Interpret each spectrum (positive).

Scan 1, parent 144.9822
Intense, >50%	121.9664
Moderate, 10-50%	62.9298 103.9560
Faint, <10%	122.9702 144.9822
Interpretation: Reads as inorganic or metal-containing ion. (p = 0.80). RT 2.7 min.

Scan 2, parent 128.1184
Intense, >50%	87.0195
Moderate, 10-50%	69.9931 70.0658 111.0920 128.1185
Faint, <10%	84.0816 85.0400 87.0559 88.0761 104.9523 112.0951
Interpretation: Precursor loses NH3 to 111.0920. Peaks explained: 111.0920 C6H11N2+, 84.0816 C5H10N+, 70.0658 C4H8N+. Best ion formula, uncertain: C6H14N3+. RT 3.5 min.

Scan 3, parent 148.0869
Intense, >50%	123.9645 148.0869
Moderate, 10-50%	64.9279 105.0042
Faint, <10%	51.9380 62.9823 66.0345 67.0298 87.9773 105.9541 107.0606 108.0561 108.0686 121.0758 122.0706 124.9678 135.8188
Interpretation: Best ion formula, uncertain: C8H10N3+. RT 5.2 min.

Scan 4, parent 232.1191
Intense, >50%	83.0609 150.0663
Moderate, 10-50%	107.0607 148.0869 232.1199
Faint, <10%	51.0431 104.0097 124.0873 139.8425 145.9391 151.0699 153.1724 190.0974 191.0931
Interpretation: C11H14N5O+; most likely C11H13N5O as [M+H]+. No structure assigned. This scan alone may not settle the call. (p = 0.78). RT 4.5 min.

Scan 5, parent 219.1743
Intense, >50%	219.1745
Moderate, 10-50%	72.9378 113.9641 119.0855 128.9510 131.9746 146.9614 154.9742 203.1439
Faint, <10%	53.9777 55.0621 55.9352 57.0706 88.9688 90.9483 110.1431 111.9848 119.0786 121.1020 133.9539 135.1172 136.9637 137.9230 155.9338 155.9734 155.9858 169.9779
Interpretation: Reads as inorganic or metal-containing ion. (p = 0.80). RT 2.6 min.

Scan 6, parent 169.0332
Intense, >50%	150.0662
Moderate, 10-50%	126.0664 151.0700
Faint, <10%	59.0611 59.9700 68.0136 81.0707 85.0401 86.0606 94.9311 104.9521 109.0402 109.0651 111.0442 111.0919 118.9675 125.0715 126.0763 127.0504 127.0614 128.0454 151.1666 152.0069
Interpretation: Best ion formula, uncertain: C3H6N4NaO3+. This spectrum alone may not be enough to confirm it. Much of the strong signal is not assigned to this ion. RT 2.7 min.

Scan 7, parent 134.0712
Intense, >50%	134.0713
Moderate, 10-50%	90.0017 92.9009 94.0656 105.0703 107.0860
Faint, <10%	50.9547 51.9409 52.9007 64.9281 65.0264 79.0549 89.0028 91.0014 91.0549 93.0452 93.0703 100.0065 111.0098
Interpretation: The ion is C7H8N3+. This ion alone may not settle the call. RT 2.6 min.

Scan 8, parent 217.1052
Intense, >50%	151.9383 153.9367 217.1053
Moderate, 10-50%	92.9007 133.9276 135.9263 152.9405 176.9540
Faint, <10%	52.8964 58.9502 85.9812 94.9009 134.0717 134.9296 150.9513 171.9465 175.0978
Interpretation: Reads as inorganic or metal-containing ion. (p = 0.80). RT 2.6 min.

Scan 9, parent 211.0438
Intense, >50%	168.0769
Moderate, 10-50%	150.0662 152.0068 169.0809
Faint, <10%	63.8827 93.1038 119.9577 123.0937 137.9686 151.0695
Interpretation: Unknown. RT 3.5 min.

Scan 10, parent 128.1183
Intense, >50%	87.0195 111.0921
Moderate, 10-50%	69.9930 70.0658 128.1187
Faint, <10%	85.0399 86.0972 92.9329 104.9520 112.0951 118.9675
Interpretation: Precursor loses NH3 to 111.0921. Assigned ions: 111.0921 C6H11N2+, 86.0972 C5H12N+, 70.0658 C4H8N+. Best ion formula, uncertain: C6H14N3+. RT 4.3 min.

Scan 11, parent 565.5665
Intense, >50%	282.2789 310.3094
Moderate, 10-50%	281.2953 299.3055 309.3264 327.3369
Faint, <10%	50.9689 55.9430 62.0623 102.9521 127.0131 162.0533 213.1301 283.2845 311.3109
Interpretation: Best ion formula, uncertain: C36H73N2O2+. This spectrum alone may not be enough to confirm it. (p = 0.83). RT 3.5 min.
Candidates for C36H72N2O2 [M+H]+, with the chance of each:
  N-[2-(hexadecanoylamino)ethyl]octadecanamide, CCCCCCCCCCCCCCCCCC(=O)NCCNC(=O)CCCCCCCCCCCCCCC: 11%
  CCCCCCCCCCCCCCCC(=O)NCCN(CC)C(=O)CCCCCCCCCCCCCCC (in silico): 5%
  none of these: 84%

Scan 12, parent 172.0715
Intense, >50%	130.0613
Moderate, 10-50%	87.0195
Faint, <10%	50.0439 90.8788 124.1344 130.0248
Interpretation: Precursor loses C2H2O to 130.0613. Assigned ions: 130.0613 C4H8N3O2+, 130.0248 C3H4N3O3+, 87.0195 C2H3N2O2+. C6H10N3O3+; most likely C6H9N3O3 as [M+H]+. No structure assigned. (p = 0.89). RT 4.7 min.

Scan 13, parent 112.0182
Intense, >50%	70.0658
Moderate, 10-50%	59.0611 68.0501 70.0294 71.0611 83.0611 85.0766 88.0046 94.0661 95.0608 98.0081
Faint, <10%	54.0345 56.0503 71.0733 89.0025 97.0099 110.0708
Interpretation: Not annotated. RT 5.1 min.

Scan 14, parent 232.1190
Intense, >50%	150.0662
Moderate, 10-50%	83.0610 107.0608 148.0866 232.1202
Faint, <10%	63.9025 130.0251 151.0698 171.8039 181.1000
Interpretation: C11H14N5O+; most likely C11H13N5O as [M+H]+. No structure assigned. This scan alone may not settle the call. (p = 0.78). RT 4.0 min.

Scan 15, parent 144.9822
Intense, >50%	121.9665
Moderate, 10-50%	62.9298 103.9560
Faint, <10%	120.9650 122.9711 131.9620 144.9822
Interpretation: Reads as inorganic or metal-containing ion. (p = 0.80). RT 3.3 min.

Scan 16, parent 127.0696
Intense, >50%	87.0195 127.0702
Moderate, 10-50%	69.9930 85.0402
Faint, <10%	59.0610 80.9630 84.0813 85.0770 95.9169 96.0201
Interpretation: Not annotated. RT 4.0 min.

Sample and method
Instrument: Q Exactive
Study design: Serum from mice infected with lymphocytic choriomeningitis virus (LCMV) was profiled by untargeted LC-MS/MS. Runs include infected serum samples plus blanks, washes and standard mixes.
Run type: blank
Method: C18 RP UHPLC, Q Exactive, positive mode
Data set: Lab Serum Samples 11122019
Tags: Mouse, serum
